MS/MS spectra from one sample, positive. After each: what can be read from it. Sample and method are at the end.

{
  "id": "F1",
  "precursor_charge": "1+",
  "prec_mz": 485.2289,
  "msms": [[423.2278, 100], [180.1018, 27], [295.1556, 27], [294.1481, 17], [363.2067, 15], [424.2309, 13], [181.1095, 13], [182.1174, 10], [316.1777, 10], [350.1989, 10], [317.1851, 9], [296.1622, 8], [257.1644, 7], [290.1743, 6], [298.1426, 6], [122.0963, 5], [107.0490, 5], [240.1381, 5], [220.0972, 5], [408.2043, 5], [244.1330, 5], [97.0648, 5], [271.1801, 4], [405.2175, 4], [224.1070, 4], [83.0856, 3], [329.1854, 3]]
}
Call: Low-mass fragments fit 122.0963 C8H12N+, 107.0490 C7H7O+. Formula candidates: C26H33N2O7+ (95% of fragment height). Retention 109 s.

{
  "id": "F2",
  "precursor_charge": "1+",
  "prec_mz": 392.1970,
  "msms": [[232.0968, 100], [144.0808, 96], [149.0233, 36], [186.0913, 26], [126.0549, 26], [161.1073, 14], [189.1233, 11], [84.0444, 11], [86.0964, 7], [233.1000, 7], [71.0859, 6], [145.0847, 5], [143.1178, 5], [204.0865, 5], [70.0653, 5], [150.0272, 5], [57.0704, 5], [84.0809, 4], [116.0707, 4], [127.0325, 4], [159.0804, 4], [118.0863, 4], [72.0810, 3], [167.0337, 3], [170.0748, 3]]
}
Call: Low-mass fragments fit 161.1073 C10H13N2+, 144.0808 C10H10N+, 143.1178 C7H15N2O+, 126.0549 C6H8NO2+, 86.0964 C5H12N+, 84.0444 C4H6NO+, 71.0859 C5H11+. Formula candidates: C23H26N3O3+ (88% of fragment height). Retention 78 s.

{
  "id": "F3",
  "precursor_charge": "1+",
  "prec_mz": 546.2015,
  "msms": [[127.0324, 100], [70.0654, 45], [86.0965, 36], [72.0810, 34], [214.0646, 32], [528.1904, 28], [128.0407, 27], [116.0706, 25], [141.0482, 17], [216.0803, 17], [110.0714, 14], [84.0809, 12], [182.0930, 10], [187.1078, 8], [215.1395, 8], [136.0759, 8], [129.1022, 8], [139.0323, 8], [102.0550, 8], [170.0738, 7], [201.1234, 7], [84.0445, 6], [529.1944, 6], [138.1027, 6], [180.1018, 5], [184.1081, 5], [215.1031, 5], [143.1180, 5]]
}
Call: Neutral losses: H2O to 528.1904. Low-mass fragments fit 138.1027 C7H12N3+, 136.0759 C8H10NO+, 129.1022 C6H13N2O+, 116.0706 C5H10NO2+, 102.0550 C4H8NO2+, 86.0965 C5H12N+, 84.0809 C5H10N+, 84.0445 C4H6NO+, 72.0810 C4H10N+, 70.0654 C4H8N+. Commonly read as 86.0965 (leucine or isoleucine immonium), 70.0654 (proline immonium), though other structures fit. Formula candidates: C25H32N5O7S+ (100% of fragment height). Retention 109 s.

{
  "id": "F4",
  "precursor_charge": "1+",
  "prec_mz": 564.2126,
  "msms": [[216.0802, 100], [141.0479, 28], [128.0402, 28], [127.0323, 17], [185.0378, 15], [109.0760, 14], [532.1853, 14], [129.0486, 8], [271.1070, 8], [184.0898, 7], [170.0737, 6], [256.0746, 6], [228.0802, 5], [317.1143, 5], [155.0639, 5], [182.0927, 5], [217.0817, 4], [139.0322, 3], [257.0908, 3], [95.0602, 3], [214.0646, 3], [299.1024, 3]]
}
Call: Neutral losses: CH4O to 532.1853. Low-mass fragments fit 109.0760 C6H9N2+. Retention 73 s.

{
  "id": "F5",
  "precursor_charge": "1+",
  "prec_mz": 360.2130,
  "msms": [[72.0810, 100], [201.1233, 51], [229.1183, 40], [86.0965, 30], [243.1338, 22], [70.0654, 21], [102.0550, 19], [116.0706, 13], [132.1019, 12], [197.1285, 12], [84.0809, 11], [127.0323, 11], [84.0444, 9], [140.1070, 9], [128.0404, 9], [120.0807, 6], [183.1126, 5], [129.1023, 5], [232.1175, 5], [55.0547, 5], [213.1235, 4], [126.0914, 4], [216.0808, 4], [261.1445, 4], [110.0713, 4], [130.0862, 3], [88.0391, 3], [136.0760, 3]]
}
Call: Ion C16H30N3O6+, likely [M+H]+ of C16H29N3O6; structure open. (p = 0.96). Retention 105 s.
Peak assignments: 55.0547 = C4H7+; 70.0654 = C4H8N+; 72.0810 = C4H10N+; 84.0444 = C4H6NO+; 84.0809 = C5H10N+; 86.0965 = C5H12N+; 102.0550 = C4H8NO2+; 116.0706 = C5H10NO2+; 120.0807 = C8H10N+; 129.1023 = C6H13N2O+; 132.1019 = C6H14NO2+; 140.1070 = C8H14NO+; 183.1126 = C9H15N2O2+ loss of C7H15NO4; 197.1285 = C10H17N2O2+ loss of C6H13NO4; 201.1233 = C9H17N2O3+ loss of C7H13NO3; 213.1235 = C10H17N2O3+ loss of C6H13NO3; 229.1183 = C10H17N2O4+ loss of C6H13NO2; 232.1175 = C10H18NO5+ loss of C6H12N2O; 243.1338 = C11H19N2O4+ loss of C5H11NO2
Candidates for C16H29N3O6 [M+H]+, with the chance of each: Val-Glu-Ile, CCC(C)C(NC(=O)C(CCC(=O)O)NC(=O)C(N)C(C)C)C(=O)O, p=0.07; Glu-Val-Ile, CCC(C)C(NC(=O)C(NC(=O)C(N)CCC(=O)O)C(C)C)C(=O)O, p=0.03; something else, p=0.90

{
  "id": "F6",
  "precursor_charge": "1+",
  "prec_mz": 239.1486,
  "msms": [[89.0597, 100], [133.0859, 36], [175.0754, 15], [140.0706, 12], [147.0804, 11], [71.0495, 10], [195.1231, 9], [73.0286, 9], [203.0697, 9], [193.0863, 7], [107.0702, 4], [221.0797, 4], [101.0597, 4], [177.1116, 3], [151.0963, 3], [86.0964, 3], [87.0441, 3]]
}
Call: [M+H]+ of C10H22O6; a weak lead is pentaethylene glycol, OCCOCCOCCOCCOCCO or something close to it. (p = 0.58). Retention 69 s.
Peak assignments: 71.0495 = C4H7O+ loss of C6H16O5; 73.0286 = C3H5O2+ loss of C7H18O4; 89.0597 = C4H9O2+ loss of C6H14O4; 107.0702 = C4H11O3+ loss of C6H12O3; 133.0859 = C6H13O3+ loss of C4H10O3; 195.1231 = C8H19O5+ loss of C2H4O
Candidates for C10H22O6 [M+H]+, with the chance of each: pentaethylene glycol, OCCOCCOCCOCCOCCO, p=0.43; something else, p=0.57

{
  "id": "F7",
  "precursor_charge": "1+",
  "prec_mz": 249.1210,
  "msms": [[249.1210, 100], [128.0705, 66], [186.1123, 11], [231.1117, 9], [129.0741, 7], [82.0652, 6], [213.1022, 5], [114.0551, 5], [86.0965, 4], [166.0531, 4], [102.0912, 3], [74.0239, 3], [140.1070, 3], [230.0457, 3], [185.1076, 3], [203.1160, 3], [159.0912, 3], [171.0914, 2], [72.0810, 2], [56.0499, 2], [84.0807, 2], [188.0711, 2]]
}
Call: Ion C11H18N2NaO3+, likely [M+Na]+ of C11H18N2O3; structure open. This ion alone may not settle the call. (p = 0.88). Retention 82 s.
Peak assignments: 74.0239 = C2H4NO2+ loss of C9H14NNaO; 82.0652 = C5H8N+ loss of C6H10NNaO3; 86.0965 = C5H12N+ loss of C6H6NNaO3; 102.0912 = C5H12NO+ loss of C6H6NNaO2; 114.0551 = C5H8NO2+ loss of C6H10NNaO; 128.0705 = C6H10NO2+ loss of C5H8NNaO; 140.1070 = C8H14NO+ loss of C3H4NNaO2; 186.1123 = C9H16NO3+ loss of C2H2NNa; 203.1160 = C10H16N2NaO+ loss of CH2O2; 249.1210 = C11H18N2NaO3+ (precursor)

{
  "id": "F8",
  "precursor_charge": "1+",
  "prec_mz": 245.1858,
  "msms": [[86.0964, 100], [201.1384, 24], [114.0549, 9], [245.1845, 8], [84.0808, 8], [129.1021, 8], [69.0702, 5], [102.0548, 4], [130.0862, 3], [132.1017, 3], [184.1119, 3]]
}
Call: [M+H]+ of C12H24N2O3; a weak lead is Leucylleucine, CC(C)CC(N)C(=O)NC(CC(C)C)C(=O)O or something close to it. Likely class: Carboxylic acids and derivatives. (p = 0.65). Retention 88 s.
Peak assignments: 69.0702 = C5H9+ loss of C7H16N2O3; 84.0808 = C5H10N+ loss of C7H15NO3; 86.0964 = C5H12N+ loss of C7H13NO3; 102.0548 = C4H8NO2+ loss of C8H17NO; 114.0549 = C5H8NO2+ loss of C7H17NO; 129.1021 = C6H13N2O+ loss of C6H12O2; 245.1845 = C12H25N2O3+ (precursor)
Candidates for C12H24N2O3 [M+H]+, with the chance of each: Leucylleucine, CC(C)CC(N)C(=O)NC(CC(C)C)C(=O)O, p=0.09; Isoleucylisoleucine, CCC(C)C(N)C(=O)NC(C(=O)O)C(C)CC, p=0.06; H-Leu-Ile-OH, CCC(C)C(NC(=O)C(N)CC(C)C)C(=O)O, p=0.06; H-Ile-Leu-OH, CCC(C)C(N)C(=O)NC(CC(C)C)C(=O)O, p=0.03; something else, p=0.76

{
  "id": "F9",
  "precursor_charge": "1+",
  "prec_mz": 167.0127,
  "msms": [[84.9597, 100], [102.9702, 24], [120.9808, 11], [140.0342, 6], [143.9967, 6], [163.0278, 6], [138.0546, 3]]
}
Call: Probably not a sample metabolite as such: calcium adduct ion, CaC5H7N2O2+. (p = 0.86). Retention 70 s.

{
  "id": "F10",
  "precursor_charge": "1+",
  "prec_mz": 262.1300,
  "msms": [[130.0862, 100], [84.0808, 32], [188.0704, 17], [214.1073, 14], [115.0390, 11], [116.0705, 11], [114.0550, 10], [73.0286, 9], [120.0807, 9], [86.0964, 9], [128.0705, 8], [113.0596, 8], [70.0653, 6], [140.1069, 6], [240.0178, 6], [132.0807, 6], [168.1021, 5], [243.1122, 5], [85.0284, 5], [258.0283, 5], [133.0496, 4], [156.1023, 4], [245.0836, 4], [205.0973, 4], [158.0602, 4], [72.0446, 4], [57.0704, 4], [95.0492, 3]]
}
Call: Low-mass fragments fit 140.1069 C8H14NO+, 132.0807 C9H10N+, 130.0862 C6H12NO2+, 128.0705 C6H10NO2+, 120.0807 C8H10N+, 116.0705 C5H10NO2+, 115.0390 C5H7O3+, 114.0550 C5H8NO2+, 113.0596 C6H9O2+, 86.0964 C5H12N+, 84.0808 C5H10N+, 73.0286 C3H5O2+, 70.0653 C4H8N+. Commonly read as 84.0808 (lysine or pipecolate immonium), though other structures fit. Retention 81 s.

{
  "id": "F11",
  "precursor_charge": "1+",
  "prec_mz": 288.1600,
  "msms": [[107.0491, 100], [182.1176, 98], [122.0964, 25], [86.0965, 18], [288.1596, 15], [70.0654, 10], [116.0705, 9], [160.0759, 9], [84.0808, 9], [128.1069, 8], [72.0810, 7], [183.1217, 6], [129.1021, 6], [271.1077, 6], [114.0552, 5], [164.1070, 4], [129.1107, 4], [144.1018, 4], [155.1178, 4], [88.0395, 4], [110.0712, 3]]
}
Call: Ion C17H22NO3+, likely [M+H]+ of C17H21NO3; structure open. (p = 0.82). Retention 82 s.
Peak assignments: 70.0654 = C4H8N+; 72.0810 = C4H10N+; 84.0808 = C5H10N+; 86.0965 = C5H12N+; 107.0491 = C7H7O+ loss of C10H15NO2; 114.0552 = C5H8NO2+ loss of C12H14O; 116.0705 = C5H10NO2+ loss of C12H12O; 122.0964 = C8H12N+ loss of C9H10O3; 128.1069 = C7H14NO+ loss of C10H8O2; 160.0759 = C10H10NO+ loss of C7H12O2; 164.1070 = C10H14NO+ loss of C7H8O2; 182.1176 = C10H16NO2+ loss of C7H6O; 288.1596 = C17H22NO3+ (precursor)

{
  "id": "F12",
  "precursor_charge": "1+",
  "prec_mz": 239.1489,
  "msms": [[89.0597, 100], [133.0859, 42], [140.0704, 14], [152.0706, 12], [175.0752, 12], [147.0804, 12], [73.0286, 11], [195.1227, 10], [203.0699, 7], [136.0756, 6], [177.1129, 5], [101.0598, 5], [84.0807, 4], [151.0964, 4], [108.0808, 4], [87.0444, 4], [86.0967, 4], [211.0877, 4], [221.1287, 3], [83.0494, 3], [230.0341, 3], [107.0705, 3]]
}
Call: [M+H]+ of C10H22O6; a weak lead is pentaethylene glycol, OCCOCCOCCOCCOCCO or something close to it. (p = 0.64). Retention 80 s.
Peak assignments: 73.0286 = C3H5O2+ loss of C7H18O4; 89.0597 = C4H9O2+ loss of C6H14O4; 101.0598 = C5H9O2+ loss of C5H14O4; 133.0859 = C6H13O3+ loss of C4H10O3; 151.0964 = C6H15O4+ loss of C4H8O2; 177.1129 = C8H17O4+ loss of C2H6O2; 195.1227 = C8H19O5+ loss of C2H4O
Candidates for C10H22O6 [M+H]+, with the chance of each: pentaethylene glycol, OCCOCCOCCOCCOCCO, p=0.43; 4-[2-[2-(2-hydroxyethoxy)ethoxy]ethoxy]butane-1,3-diol, OCCOCCOCCOCC(O)CCO, p=0.03; something else, p=0.54

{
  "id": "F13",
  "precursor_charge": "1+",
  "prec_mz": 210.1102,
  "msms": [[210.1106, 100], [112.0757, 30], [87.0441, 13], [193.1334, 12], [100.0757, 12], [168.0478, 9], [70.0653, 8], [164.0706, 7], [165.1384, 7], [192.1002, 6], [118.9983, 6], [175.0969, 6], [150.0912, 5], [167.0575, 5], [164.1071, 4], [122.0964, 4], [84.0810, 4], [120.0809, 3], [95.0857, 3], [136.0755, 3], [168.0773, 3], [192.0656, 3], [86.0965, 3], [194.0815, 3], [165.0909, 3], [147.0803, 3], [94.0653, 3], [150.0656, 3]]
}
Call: Ion C9H17NNaO3+, likely [M+Na]+ of C9H17NO3; structure open. This ion alone may not settle the call. (p = 0.73). Retention 96 s.
Peak assignments: 70.0653 = C4H8N+ loss of C5H9NaO3; 84.0810 = C5H10N+ loss of C4H7NaO3; 86.0965 = C5H12N+ loss of C4H5NaO3; 87.0441 = C4H7O2+ loss of C5H10NNaO; 94.0653 = C6H8N+ loss of C3H9NaO3; 95.0857 = C7H11+ loss of C2H6NNaO3; 100.0757 = C5H10NO+ loss of C4H7NaO2; 112.0757 = C6H10NO+ loss of C3H7NaO2; 120.0809 = C8H10N+ loss of CH7NaO3; 122.0964 = C8H12N+ loss of CH5NaO3; 136.0755 = C8H10NO+ loss of CH7NaO2; 150.0912 = C9H12NO+ loss of H5NaO2; 192.1002 = C9H15NNaO2+ loss of H2O; 210.1106 = C9H17NNaO3+ (precursor)

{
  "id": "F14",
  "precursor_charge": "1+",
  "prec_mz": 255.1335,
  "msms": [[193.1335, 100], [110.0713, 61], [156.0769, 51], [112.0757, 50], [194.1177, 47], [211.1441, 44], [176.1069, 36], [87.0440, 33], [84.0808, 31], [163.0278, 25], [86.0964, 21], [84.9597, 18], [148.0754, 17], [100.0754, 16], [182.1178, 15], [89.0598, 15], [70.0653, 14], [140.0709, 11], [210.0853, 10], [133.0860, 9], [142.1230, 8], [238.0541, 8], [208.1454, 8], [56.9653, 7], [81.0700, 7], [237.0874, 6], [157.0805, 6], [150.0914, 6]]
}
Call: Ion C12H19N2O4+, likely [M+H]+ of C12H18N2O4; structure open. (p = 0.75). Retention 68 s.
Peak assignments: 70.0653 = C4H8N+ loss of C8H11NO4; 81.0700 = C6H9+ loss of C6H10N2O4; 84.0808 = C5H10N+ loss of C7H9NO4; 86.0964 = C5H12N+ loss of C7H7NO4; 87.0440 = C4H7O2+ loss of C8H12N2O2; 89.0598 = C4H9O2+ loss of C8H10N2O2; 100.0754 = C5H10NO+ loss of C7H9NO3; 112.0757 = C6H10NO+ loss of C6H9NO3; 133.0860 = C6H13O3+ loss of C6H6N2O; 140.0709 = C7H10NO2+ loss of C5H9NO2; 142.1230 = C8H16NO+ loss of C4H3NO3; 148.0754 = C9H10NO+ loss of C3H9NO3; 150.0914 = C9H12NO+ loss of C3H7NO3; 176.1069 = C11H14NO+ loss of CH5NO3; 182.1178 = C10H16NO2+ loss of C2H3NO2; 193.1335 = C11H17N2O+ loss of CH2O3; 194.1177 = C11H16NO2+ loss of CH3NO2; 211.1441 = C11H19N2O2+ loss of CO2

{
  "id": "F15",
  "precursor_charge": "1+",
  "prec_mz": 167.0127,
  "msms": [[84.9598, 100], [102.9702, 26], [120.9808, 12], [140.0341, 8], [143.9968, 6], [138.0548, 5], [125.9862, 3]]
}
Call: Reads as inorganic or metal-containing ion. (p = 0.80). Retention 81 s.

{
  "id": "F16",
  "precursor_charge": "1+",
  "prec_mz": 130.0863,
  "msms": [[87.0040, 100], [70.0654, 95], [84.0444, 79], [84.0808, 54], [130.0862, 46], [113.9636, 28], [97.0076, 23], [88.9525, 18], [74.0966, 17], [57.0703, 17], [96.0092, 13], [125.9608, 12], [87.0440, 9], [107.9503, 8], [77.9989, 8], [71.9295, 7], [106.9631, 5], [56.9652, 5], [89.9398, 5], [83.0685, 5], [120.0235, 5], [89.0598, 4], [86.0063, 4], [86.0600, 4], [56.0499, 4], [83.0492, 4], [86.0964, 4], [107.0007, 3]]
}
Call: Ion C6H12NO2+, likely [M+H]+ of C6H11NO2; structure open. (p = 0.76). Retention 82 s.
Peak assignments: 57.0703 = C4H9+ loss of C2H3NO2; 70.0654 = C4H8N+ loss of C2H4O2; 74.0966 = C4H12N+ loss of C2O2; 84.0444 = C4H6NO+ loss of C2H6O; 84.0808 = C5H10N+ loss of CH2O2; 86.0600 = C4H8NO+ loss of C2H4O; 87.0440 = C4H7O2+ loss of C2H5N; 89.0598 = C4H9O2+ loss of C2H3N; 130.0862 = C6H12NO2+ (precursor)
Candidates for C6H11NO2 [M+H]+, with the chance of each: cycloleucine, NC1(C(=O)O)CCCC1, p=0.04; Pipecolic acid, O=C(O)C1CCCCN1, p=0.04; 2-iminohexanoic acid, CCCCC(=N)C(=O)O, p=0.04; something else, p=0.88

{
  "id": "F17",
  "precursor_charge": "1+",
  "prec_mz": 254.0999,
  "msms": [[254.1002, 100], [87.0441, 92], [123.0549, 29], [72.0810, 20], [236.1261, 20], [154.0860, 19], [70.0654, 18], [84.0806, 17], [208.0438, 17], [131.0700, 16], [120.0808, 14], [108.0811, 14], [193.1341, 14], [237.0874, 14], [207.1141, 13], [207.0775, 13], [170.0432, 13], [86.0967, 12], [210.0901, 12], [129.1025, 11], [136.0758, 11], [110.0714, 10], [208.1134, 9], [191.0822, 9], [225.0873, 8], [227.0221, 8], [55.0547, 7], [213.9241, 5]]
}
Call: Tentative composition C10H17NNaO5+. (p = 0.58). Retention 81 s.
Peak assignments: 55.0547 = C4H7+ loss of C6H10NNaO5; 70.0654 = C4H8N+ loss of C6H9NaO5; 72.0810 = C4H10N+ loss of C6H7NaO5; 84.0806 = C5H10N+ loss of C5H7NaO5; 86.0967 = C5H12N+ loss of C5H5NaO5; 87.0441 = C4H7O2+ loss of C6H10NNaO3; 108.0811 = C7H10N+ loss of C3H7NaO5; 120.0808 = C8H10N+ loss of C2H7NaO5; 131.0700 = C6H11O3+ loss of C4H6NNaO2; 136.0758 = C8H10NO+ loss of C2H7NaO4; 154.0860 = C8H12NO2+ loss of C2H5NaO3; 170.0432 = C5H9NNaO4+ loss of C5H8O; 254.1002 = C10H17NNaO5+ (precursor)
Candidates for C10H17NO5 [M+Na]+, with the chance of each: 2-[acetyl(2-acetyloxyethyl)amino]ethyl acetate, CC(=O)OCCN(CCOC(C)=O)C(C)=O, p=0.38; something else, p=0.62

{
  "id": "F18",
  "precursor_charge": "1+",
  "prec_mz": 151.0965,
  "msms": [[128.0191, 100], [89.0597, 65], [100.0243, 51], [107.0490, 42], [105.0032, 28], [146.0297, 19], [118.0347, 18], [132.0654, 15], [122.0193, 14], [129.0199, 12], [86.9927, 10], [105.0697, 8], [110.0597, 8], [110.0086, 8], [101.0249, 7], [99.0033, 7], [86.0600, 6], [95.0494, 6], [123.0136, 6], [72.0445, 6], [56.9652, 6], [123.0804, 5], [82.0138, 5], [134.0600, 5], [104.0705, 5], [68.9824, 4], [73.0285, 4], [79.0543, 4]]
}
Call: Ion C6H15O4+, likely [M+H]+ of C6H14O4; structure open. Much of the strong signal is not assigned to this ion. Retention 83 s.

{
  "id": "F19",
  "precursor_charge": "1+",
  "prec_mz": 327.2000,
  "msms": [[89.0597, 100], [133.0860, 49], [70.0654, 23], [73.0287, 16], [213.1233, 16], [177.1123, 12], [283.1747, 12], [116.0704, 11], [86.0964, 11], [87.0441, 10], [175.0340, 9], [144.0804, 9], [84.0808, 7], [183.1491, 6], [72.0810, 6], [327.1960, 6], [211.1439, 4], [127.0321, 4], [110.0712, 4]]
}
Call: Low-mass fragments fit 133.0860 C6H13O3+, 116.0704 C5H10NO2+, 89.0597 C4H9O2+, 87.0441 C4H7O2+, 86.0964 C5H12N+, 84.0808 C5H10N+, 73.0287 C3H5O2+, 72.0810 C4H10N+, 70.0654 C4H8N+. Commonly read as 133.0860 (polyethylene glycol unit), 89.0597 (polyethylene glycol unit), 70.0654 (proline immonium), though other structures fit. Retention 71 s.

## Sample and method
Source given for the study: environmental samples
MS platform: Q Exactive
Preparation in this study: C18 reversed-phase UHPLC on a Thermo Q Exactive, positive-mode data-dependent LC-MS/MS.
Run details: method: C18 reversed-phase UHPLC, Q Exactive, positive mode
Project: EMP 500 Metabolomics
Accession: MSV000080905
